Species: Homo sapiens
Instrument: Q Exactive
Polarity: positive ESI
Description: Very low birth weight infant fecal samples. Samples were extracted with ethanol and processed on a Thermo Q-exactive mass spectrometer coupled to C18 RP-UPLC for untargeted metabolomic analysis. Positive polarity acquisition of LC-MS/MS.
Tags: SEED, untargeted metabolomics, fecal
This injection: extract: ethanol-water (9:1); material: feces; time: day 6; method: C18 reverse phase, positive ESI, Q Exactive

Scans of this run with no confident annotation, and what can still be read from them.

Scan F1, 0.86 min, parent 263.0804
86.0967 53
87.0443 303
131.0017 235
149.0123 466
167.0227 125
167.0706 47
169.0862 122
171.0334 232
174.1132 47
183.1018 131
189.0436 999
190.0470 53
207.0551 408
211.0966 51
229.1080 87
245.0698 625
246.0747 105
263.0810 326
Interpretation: Mass differences fit H2O to 245.0698. Low-mass fragments fit 87.0443 C4H7O2+, 86.0967 C5H12N+. No confident formula. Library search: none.

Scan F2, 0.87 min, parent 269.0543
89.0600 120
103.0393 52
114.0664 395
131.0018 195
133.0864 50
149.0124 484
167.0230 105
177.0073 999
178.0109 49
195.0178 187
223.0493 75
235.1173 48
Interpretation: Likely metal adduct ion.

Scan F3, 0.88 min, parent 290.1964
57.0705 178 C4H9+
71.0859 191 C5H11+
84.9599 97
85.0287 120 C4H5O2+
85.0649 321 C5H9O+
85.1010 106 C6H13+
90.9768 152
109.0645 99 C7H9O+
123.0443 682 C7H7O2+
123.0805 156 C8H11O+
127.0386 127 C6H7O3+
139.0392 999 C7H7O3+
147.0441 132 C9H7O2+
149.0121 109
149.0964 141 C10H13O+
165.0551 350
167.1068 451
272.1847 134 C14H26NO4+ (loss of H2O)
Interpretation: Best ion formula, uncertain: C14H28NO5+.

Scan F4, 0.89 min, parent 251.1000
73.0290 18 C3H5O2+
81.0703 44 C6H9+
87.0445 31 C4H7O2+
97.0649 235 C6H9O+
102.0551 17 C4H8NO2+
104.1072 94 C5H14NO+
123.0807 16 C8H11O+
127.1122 36 C8H15O+
137.0464 35 C7H7NO2+•
141.0911 269 C8H13O2+
155.1071 42 C9H15O2+ (loss of CHN2NaO2)
178.0873 16 C10H12NO2+ (loss of H4NNaO2)
191.0693 29 C9H12NaO3+ (loss of CH4N2O)
197.1175 77
209.0787 128 C9H14NaO4+ (loss of CH2N2)
210.0826 16
215.1283 102
251.1011 999 C10H16N2NaO4+ precursor
Interpretation: Likely formula C10H16N2O4 ([M+Na]+, ion C10H16N2NaO4+). Another ion of the same compound would help confirm this.

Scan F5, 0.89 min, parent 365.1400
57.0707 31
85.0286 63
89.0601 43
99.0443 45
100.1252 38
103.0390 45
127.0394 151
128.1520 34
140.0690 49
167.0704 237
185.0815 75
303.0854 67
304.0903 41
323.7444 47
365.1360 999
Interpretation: Low-mass fragments fit 103.0390 C4H7O3+, 89.0601 C4H9O2+, 85.0286 C4H5O2+, 57.0707 C4H9+. Commonly read as 89.0601 (polyethylene glycol unit), though other structures fit. No confident formula. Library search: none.

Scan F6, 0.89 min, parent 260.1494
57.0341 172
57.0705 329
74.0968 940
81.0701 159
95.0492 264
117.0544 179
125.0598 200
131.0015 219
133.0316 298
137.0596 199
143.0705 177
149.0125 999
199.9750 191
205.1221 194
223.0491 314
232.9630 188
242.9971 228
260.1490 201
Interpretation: Best ion formula, uncertain: C12H22NO5+. This scan alone may not settle the call.

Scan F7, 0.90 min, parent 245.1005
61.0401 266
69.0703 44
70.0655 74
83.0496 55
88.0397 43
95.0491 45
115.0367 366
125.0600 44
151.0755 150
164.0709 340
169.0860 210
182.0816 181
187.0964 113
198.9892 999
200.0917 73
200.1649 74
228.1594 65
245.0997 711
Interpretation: Best ion formula, uncertain: C9H18NaO6+. This scan alone may not settle the call. Some main peaks are unassigned, so the spectrum may be mixed.

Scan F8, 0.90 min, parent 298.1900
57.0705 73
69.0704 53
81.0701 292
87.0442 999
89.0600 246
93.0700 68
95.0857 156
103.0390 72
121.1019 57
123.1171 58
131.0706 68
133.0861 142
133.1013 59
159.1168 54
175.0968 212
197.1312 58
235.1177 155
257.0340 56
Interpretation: Low-mass fragments fit 159.1168 C12H15+, 133.1013 C10H13+, 123.1171 C9H15+, 121.1019 C9H13+, 95.0857 C7H11+, 93.0700 C7H9+, 89.0600 C4H9O2+, 87.0442 C4H7O2+, 81.0701 C6H9+, 69.0704 C5H9+, 57.0705 C4H9+. Commonly read as 89.0600 (polyethylene glycol unit), though other structures fit. No confident formula. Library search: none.
